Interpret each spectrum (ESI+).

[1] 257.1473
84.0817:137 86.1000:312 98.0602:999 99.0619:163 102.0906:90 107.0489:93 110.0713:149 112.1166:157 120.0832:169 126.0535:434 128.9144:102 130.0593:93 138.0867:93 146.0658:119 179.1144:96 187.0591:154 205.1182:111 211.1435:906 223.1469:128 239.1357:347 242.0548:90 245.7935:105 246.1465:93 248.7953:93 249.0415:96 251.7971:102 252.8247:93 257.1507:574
Likely formula C12H20N2O4 ([M+H]+, ion C12H21N2O4+). Class: Carboxylic acids and derivatives. Confidence 0.76. RT 144 s.
Fragment ions: 257.1507 precursor; 239.1357 C12H19N2O3+; 211.1435 C11H19N2O2+; 205.1182 C8H17N2O4+; 126.0535 C6H8NO2+; 107.0489 C7H7O+; 102.0906 C5H12NO+; 98.0602 C5H8NO+; 84.0817 C5H10N+

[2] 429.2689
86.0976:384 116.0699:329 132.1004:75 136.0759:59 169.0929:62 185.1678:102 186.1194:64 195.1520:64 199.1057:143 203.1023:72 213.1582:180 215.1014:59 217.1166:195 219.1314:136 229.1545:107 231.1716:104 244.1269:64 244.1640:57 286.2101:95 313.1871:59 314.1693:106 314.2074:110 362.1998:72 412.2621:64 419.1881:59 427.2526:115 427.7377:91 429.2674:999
Ion formula probably C20H37N4O6+. Confidence 0.59. RT 130 s.
Fragment ions: 429.2674 precursor; 314.2074 C15H28N3O4+; 314.1693 C14H24N3O5+; 286.2101 C14H28N3O3+; 244.1640 C11H22N3O3+; 244.1269 C10H18N3O4+; 229.1545 C11H21N2O3+; 219.1314 C9H19N2O4+; 217.1166 C9H17N2O4+; 215.1014 C9H15N2O4+; 213.1582 C11H21N2O2+; 203.1023 C8H15N2O4+; 199.1057 C9H15N2O3+; 136.0759 C8H10NO+; 132.1004 C6H14NO2+; 116.0699 C5H10NO2+

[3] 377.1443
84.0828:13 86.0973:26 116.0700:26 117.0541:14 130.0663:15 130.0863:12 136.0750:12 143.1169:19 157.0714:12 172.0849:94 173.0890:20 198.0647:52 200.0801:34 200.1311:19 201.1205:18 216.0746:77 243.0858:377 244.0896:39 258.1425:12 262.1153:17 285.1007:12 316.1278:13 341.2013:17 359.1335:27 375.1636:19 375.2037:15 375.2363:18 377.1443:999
Likely Riboflavin, Cc1cc2nc3c(=O)[nH]c(=O)nc-3n(CC(O)C(O)C(O)CO)c2cc1C (C17H20N4O6, [M+H]+). Class: Pteridines and derivatives. Confidence 0.90. RT 137 s.
Fragment ions: 377.1443 precursor; 359.1335 C17H19N4O5+; 216.0746 C11H10N3O2+; 200.0801 C11H10N3O+; 198.0647 C11H8N3O+; 172.0849 C10H10N3+; 143.1169 C7H15N2O+; 116.0700 C5H10NO2+; 86.0973 C5H12N+
Ranked candidates for C17H20N4O6 [M+H]+: Riboflavin, Cc1cc2nc3c(=O)[nH]c(=O)nc-3n(CC(O)C(O)C(O)CO)c2cc1C (90%); none of these (10%)

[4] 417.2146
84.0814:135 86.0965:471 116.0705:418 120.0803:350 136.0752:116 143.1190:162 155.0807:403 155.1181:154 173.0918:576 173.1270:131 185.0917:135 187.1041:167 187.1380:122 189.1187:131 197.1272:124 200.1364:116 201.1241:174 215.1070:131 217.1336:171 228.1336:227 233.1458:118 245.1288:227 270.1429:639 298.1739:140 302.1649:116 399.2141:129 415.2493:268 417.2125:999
Tentatively NC(Cc1ccccc1)C(=O)N1CCCC1C(=O)NCC(=O)N1CCCC1C(=O)O or a related isomer (C21H28N4O5, [M+H]+). Confidence 0.69. RT 138 s.
Fragment ions: 417.2125 precursor; 302.1649 C20H20N3+; 298.1739 C14H24N3O4+; 270.1429 C12H20N3O4+; 245.1288 C14H17N2O2+; 228.1336 C10H18N3O3+; 217.1336 C13H17N2O+; 215.1070 C14H15O2+; 197.1272 C10H17N2O2+; 185.0917 C8H13N2O3+; 173.1270 C8H17N2O2+; 173.0918 C7H13N2O3+; 155.1181 C8H15N2O+; 155.0807 C7H11N2O2+; 136.0752 C8H10NO+; 120.0803 C8H10N+; 116.0705 C5H10NO2+; 86.0965 C5H12N+; 84.0814 C5H10N+
Ranked candidates for C21H28N4O5 [M+H]+: NC(Cc1ccccc1)C(=O)N1CCCC1C(=O)NCC(=O)N1CCCC1C(=O)O (69%); none of these (31%)

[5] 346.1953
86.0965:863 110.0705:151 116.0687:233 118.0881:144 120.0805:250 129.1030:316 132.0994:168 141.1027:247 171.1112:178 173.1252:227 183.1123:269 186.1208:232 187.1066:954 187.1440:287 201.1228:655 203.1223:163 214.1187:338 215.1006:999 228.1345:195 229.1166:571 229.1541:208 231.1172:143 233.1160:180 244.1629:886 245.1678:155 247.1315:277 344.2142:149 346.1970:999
Ion formula probably C15H28N3O6+. Confidence 0.59. RT 131 s.
Fragment ions: 346.1970 precursor; 244.1629 C11H22N3O3+; 233.1160 C14H17O3+; 229.1541 C11H21N2O3+; 229.1166 C10H17N2O4+; 215.1006 C9H15N2O4+; 201.1228 C9H17N2O3+; 187.1440 C9H19N2O2+; 187.1066 C8H15N2O3+; 183.1123 C9H15N2O2+; 171.1112 C8H15N2O2+; 141.1027 C7H13N2O+; 120.0805 C8H10N+; 116.0687 C5H10NO2+; 110.0705 C5H8N3+; 86.0965 C5H12N+
Ranked candidates for C15H27N3O6 [M+H]+: Leu-Asp-Val, CC(C)CC(N)C(=O)NC(CC(=O)O)C(=O)NC(C(=O)O)C(C)C (16%); Ile-Asp-Val, CCC(C)C(N)C(=O)NC(CC(=O)O)C(=O)NC(C(=O)O)C(C)C (10%); Val-Asp-Ile, CCC(C)C(NC(=O)C(CC(=O)O)NC(=O)C(N)C(C)C)C(=O)O (7%); none of these (67%)

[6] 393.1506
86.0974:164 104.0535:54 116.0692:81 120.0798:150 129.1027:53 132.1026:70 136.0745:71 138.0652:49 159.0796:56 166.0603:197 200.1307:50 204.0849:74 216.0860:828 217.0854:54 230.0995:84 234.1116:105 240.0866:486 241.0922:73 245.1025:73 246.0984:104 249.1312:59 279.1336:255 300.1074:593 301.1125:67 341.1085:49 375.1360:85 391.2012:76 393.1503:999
Likely formula C16H20N6O6 ([M+H]+, ion C16H21N6O6+). A better scan would help confirm this. Confidence 0.70. RT 137 s.
Fragment ions: 393.1503 precursor; 375.1360 C16H19N6O5+; 300.1074 C14H14N5O3+; 246.0984 C11H12N5O2+; 234.1116 C13H16NO3+; 204.0849 C8H14NO5+; 166.0603 C7H8N3O2+; 159.0796 C11H11O+; 138.0652 C6H8N3O+; 136.0745 C8H10NO+; 132.1026 C6H14NO2+; 129.1027 C6H13N2O+; 120.0798 C8H10N+; 116.0692 C5H10NO2+
Ranked candidates for C16H20N6O6 [M+H]+: COC(=O)NC(C(=O)OC)C(O)Cc1c(C)nc2n(C)c3nc[nH]c3c(=O)n12 (30%); none of these (70%)

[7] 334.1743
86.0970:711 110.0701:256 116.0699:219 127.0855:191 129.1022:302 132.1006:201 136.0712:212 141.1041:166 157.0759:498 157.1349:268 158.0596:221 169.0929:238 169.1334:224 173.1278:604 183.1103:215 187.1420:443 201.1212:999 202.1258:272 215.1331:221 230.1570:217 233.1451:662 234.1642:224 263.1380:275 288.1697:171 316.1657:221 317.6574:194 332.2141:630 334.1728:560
Likely formula C17H23N3O4 ([M+H]+, ion C17H24N3O4+). A better scan would help confirm this. Confidence 0.78. RT 135 s.
Fragment ions: 334.1728 precursor; 316.1657 C17H22N3O3+; 288.1697 C16H22N3O2+; 263.1380 C14H19N2O3+; 201.1212 C9H17N2O3+; 187.1420 C9H19N2O2+; 183.1103 C9H15N2O2+; 173.1278 C8H17N2O2+; 169.1334 C9H17N2O+; 158.0596 C10H8NO+; 157.0759 C10H9N2+; 136.0712 C3H10N3O3+; 132.1006 C6H14NO2+; 129.1022 C6H13N2O+; 127.0855 C6H11N2O+; 116.0699 C5H10NO2+; 110.0701 C5H8N3+; 86.0970 C5H12N+

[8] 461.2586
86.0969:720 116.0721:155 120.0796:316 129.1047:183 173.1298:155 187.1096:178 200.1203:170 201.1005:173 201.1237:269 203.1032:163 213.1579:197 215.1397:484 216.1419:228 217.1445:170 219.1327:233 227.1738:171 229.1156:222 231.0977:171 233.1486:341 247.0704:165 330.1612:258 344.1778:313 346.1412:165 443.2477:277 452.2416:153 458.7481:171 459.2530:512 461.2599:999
Likely formula C20H36N4O8 ([M+H]+, ion C20H37N4O8+). A better scan would help confirm this. Confidence 0.84. RT 141 s.
Fragment ions: 443.2477 C20H35N4O7+; 344.1778 C15H26N3O6+; 247.0704 C12H11N2O4+; 233.1486 C10H21N2O4+; 231.0977 C9H15N2O5+; 229.1156 C10H17N2O4+; 227.1738 C12H23N2O2+; 219.1327 C9H19N2O4+; 217.1445 C12H17N4+; 215.1397 C10H19N2O3+; 213.1579 C11H21N2O2+; 203.1032 C8H15N2O4+; 201.1237 C9H17N2O3+; 201.1005 C12H13N2O+; 120.0796 C8H10N+; 86.0969 C5H12N+

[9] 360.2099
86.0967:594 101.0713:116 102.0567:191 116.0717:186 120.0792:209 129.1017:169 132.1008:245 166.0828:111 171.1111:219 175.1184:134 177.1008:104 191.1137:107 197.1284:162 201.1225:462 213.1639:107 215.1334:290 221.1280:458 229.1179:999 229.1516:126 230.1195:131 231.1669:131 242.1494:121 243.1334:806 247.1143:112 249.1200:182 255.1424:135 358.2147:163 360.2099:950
Likely formula C16H29N3O6 ([M+H]+, ion C16H30N3O6+). Confidence 0.90. RT 136 s.
Fragment ions: 360.2099 precursor; 243.1334 C11H19N2O4+; 242.1494 C11H20N3O3+; 229.1516 C11H21N2O3+; 229.1179 C10H17N2O4+; 201.1225 C9H17N2O3+; 197.1284 C10H17N2O2+; 177.1008 C10H13N2O+; 171.1111 C8H15N2O2+; 132.1008 C6H14NO2+; 129.1017 C6H13N2O+; 120.0792 C8H10N+; 101.0713 C4H9N2O+; 86.0967 C5H12N+

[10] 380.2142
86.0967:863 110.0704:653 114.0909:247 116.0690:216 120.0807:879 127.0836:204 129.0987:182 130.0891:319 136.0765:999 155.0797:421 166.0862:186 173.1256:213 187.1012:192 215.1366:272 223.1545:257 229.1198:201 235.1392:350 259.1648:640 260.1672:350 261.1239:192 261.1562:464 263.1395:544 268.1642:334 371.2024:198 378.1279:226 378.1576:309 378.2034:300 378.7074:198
Ion formula probably C19H30N3O5+. A better scan would help confirm this. Confidence 0.77. RT 133 s.
Fragment ions: 268.1642 C13H22N3O3+; 263.1395 C14H19N2O3+; 261.1239 C14H17N2O3+; 259.1648 C12H23N2O4+; 223.1545 C10H23O5+; 215.1366 C10H19N2O3+; 166.0862 C9H12NO2+; 155.0797 C7H11N2O2+; 120.0807 C8H10N+; 116.0690 C5H10NO2+; 114.0909 C6H12NO+; 110.0704 C5H8N3+; 86.0967 C5H12N+
Ranked candidates for C19H29N3O5 [M+H]+: Leu-Phe-Thr, CC(C)CC(N)C(=O)NC(Cc1ccccc1)C(=O)NC(C(=O)O)C(C)O (5%); Phe-Ile-Thr, CCC(C)C(NC(=O)C(N)Cc1ccccc1)C(=O)NC(C(=O)O)C(C)O (5%); Phe-Leu-Thr, CC(C)CC(NC(=O)C(N)Cc1ccccc1)C(=O)NC(C(=O)O)C(C)O (4%); Ile-Phe-Thr, CCC(C)C(N)C(=O)NC(Cc1ccccc1)C(=O)NC(C(=O)O)C(C)O (3%); none of these (83%)

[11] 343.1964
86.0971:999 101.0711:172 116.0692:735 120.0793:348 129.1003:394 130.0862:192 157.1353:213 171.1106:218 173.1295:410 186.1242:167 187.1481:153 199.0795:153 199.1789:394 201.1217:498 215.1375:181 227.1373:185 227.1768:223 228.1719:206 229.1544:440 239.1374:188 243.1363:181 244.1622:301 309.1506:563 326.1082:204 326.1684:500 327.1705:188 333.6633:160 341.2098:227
Ion formula probably C15H27N4O5+. Confidence 0.57. RT 136 s.
Fragment ions: 326.1684 C15H24N3O5+; 244.1622 C11H22N3O3+; 239.1374 C12H19N2O3+; 229.1544 C11H21N2O3+; 227.1373 C11H19N2O3+; 215.1375 C10H19N2O3+; 201.1217 C9H17N2O3+; 199.1789 C11H23N2O+; 171.1106 C8H15N2O2+; 130.0862 C6H12NO2+; 129.1003 C6H13N2O+; 120.0793 C8H10N+; 116.0692 C5H10NO2+; 101.0711 C4H9N2O+; 86.0971 C5H12N+
Ranked candidates for C15H26N4O5 [M+H]+: Leu-Asn-Pro, CC(C)CC(N)C(=O)NC(CC(N)=O)C(=O)N1CCCC1C(=O)O (8%); CCC(C)C(NC(=O)C(C)NC(N)=O)C(=O)N1CCCC1C(=O)O (in silico) (5%); Asn-Leu-Pro, CC(C)CC(NC(=O)C(N)CC(N)=O)C(=O)N1CCCC1C(=O)O (4%); none of these (83%)

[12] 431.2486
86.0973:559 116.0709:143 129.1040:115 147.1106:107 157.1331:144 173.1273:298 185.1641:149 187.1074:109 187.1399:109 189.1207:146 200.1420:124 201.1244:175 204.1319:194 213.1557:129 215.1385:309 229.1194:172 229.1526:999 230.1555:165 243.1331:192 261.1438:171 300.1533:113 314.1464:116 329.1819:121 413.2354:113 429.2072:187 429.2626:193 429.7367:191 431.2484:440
Likely formula C19H34N4O7 ([M+H]+, ion C19H35N4O7+). A better scan would help confirm this. Confidence 0.87. RT 143 s.
Fragment ions: 431.2484 precursor; 413.2354 C19H33N4O6+; 329.1819 C14H25N4O5+; 314.1464 C17H20N3O3+; 300.1533 C13H22N3O5+; 261.1438 C11H21N2O5+; 243.1331 C11H19N2O4+; 229.1526 C11H21N2O3+; 215.1385 C10H19N2O3+; 204.1319 C8H18N3O3+; 200.1420 C14H18N+; 187.1074 C8H15N2O3+; 185.1641 C10H21N2O+; 173.1273 C8H17N2O2+; 157.1331 C8H17N2O+; 116.0709 C5H10NO2+; 86.0973 C5H12N+

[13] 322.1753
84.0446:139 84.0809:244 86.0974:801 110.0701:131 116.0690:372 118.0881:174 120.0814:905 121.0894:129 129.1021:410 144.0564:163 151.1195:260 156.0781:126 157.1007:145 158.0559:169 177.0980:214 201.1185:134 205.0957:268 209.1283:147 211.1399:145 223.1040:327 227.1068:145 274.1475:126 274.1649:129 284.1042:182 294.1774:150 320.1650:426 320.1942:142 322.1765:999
Ion formula probably C16H24N3O4+. Confidence 0.59. RT 138 s.
Fragment ions: 322.1765 precursor; 294.1774 C15H24N3O3+; 227.1068 C15H15O2+; 209.1283 C11H17N2O2+; 205.0957 C11H13N2O2+; 158.0559 C5H8N3O3+; 157.1007 C12H13+; 129.1021 C6H13N2O+; 120.0814 C8H10N+; 116.0690 C5H10NO2+; 110.0701 C5H8N3+; 86.0974 C5H12N+; 84.0809 C5H10N+; 84.0446 C4H6NO+

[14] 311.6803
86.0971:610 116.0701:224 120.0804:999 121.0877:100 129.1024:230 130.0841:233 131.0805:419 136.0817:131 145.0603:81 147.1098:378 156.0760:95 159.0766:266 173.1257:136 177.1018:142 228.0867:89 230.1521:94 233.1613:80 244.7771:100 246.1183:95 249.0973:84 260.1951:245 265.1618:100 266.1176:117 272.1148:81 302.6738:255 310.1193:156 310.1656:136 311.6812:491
By mass alone: 86.0971 C5H12N+. Commonly read as 86.0971 (leucine or isoleucine immonium), though other structures fit. RT 131 s.

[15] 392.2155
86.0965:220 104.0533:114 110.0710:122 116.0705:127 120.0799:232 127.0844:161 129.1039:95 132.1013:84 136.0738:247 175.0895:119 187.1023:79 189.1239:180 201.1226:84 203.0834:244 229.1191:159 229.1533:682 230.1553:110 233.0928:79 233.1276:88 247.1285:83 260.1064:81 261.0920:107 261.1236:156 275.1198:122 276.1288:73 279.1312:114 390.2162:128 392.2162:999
Likely formula C20H29N3O5 ([M+H]+, ion C20H30N3O5+). A better scan would help confirm this. Confidence 0.74. RT 142 s.
Fragment ions: 392.2162 precursor; 279.1312 C14H19N2O4+; 261.1236 C14H17N2O3+; 260.1064 C18H14NO+; 247.1285 C10H19N2O5+; 233.1276 C13H17N2O2+; 233.0928 C12H13N2O3+; 229.1533 C11H21N2O3+; 203.0834 C16H11+; 201.1226 C9H17N2O3+; 189.1239 C8H17N2O3+; 136.0738 C8H10NO+; 132.1013 C6H14NO2+; 120.0799 C8H10N+; 116.0705 C5H10NO2+; 110.0710 C5H8N3+; 86.0965 C5H12N+
Ranked candidates for C20H29N3O5 [M+H]+: Tyr-Pro-Ile, CCC(C)C(NC(=O)C1CCCN1C(=O)C(N)Cc1ccc(O)cc1)C(=O)O (6%); Tyr-Pro-Leu, CC(C)CC(NC(=O)C1CCCN1C(=O)C(N)Cc1ccc(O)cc1)C(=O)O (5%); none of these (89%)

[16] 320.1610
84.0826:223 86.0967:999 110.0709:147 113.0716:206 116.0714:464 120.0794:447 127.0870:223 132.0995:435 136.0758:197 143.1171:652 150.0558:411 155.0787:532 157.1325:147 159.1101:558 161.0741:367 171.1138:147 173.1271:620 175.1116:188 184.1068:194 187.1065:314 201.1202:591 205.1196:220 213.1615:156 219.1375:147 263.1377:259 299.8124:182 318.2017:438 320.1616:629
Ion formula probably C13H26N3O4S+. A better scan would help confirm this. Confidence 0.68. RT 131 s.
Fragment ions: 320.1616 precursor; 187.1065 C8H15N2O3+; 184.1068 C8H14N3O2+; 175.1116 C12H15O+; 173.1271 C8H17N2O2+; 161.0741 C6H13N2OS+; 157.1325 C8H17N2O+; 143.1171 C7H15N2O+; 136.0758 C8H10NO+; 127.0870 C6H11N2O+; 120.0794 C8H10N+; 116.0714 C5H10NO2+; 113.0716 C5H9N2O+; 110.0709 C5H8N3+; 86.0967 C5H12N+
Ranked candidates for C13H25N3O4S [M+H]+: Leu-Gly-Met, CSCCC(NC(=O)CNC(=O)C(N)CC(C)C)C(=O)O (13%); Gly-Leu-Met, CSCCC(NC(=O)C(CC(C)C)NC(=O)CN)C(=O)O (7%); Gly-Met-Leu, CSCCC(NC(=O)CN)C(=O)NC(CC(C)C)C(=O)O (4%); Met-Gly-Leu, CSCCC(N)C(=O)NCC(=O)NC(CC(C)C)C(=O)O (3%); none of these (73%)

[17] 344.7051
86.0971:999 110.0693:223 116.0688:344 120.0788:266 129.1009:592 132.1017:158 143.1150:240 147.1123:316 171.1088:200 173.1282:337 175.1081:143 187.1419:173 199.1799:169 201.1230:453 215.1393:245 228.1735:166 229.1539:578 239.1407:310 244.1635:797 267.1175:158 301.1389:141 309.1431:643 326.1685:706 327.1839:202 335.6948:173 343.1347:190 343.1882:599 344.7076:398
By mass alone: 116.0688 C5H10NO2+, 86.0971 C5H12N+. Commonly read as 86.0971 (leucine or isoleucine immonium), though other structures fit. RT 135 s.

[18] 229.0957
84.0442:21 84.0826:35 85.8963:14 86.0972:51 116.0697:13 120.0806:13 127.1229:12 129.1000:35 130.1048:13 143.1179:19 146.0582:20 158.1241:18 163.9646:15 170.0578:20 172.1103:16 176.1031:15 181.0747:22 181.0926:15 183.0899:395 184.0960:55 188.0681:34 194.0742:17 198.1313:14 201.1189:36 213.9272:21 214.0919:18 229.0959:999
[M+H]+ of C13H12N2O2; best candidate, uncertain: CC1=NC(C(=O)O)Cc2c1[nH]c1ccccc21. A better scan would help confirm this. Confidence 0.56. RT 132 s.
Fragment ions: 229.0959 precursor; 188.0681 C11H10NO2+; 183.0899 C12H11N2+; 181.0747 C12H9N2+; 170.0578 C11H8NO+; 146.0582 C9H8NO+; 84.0442 C4H6NO+
Ranked candidates for C13H12N2O2 [M+H]+: CC1=NC(C(=O)O)Cc2c1[nH]c1ccccc21 (56%); none of these (44%)

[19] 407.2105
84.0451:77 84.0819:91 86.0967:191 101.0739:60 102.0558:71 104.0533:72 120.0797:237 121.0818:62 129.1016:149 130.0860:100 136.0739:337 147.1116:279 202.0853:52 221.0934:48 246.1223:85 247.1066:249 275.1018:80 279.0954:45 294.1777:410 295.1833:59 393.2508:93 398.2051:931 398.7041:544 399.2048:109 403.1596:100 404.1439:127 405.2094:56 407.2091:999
By mass alone: 102.0558 C4H8NO2+, 86.0967 C5H12N+, 84.0451 C4H6NO+. Commonly read as 86.0967 (leucine or isoleucine immonium), though other structures fit. RT 139 s.

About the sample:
Organism: Mus musculus
Acquired on: maXis
Preparation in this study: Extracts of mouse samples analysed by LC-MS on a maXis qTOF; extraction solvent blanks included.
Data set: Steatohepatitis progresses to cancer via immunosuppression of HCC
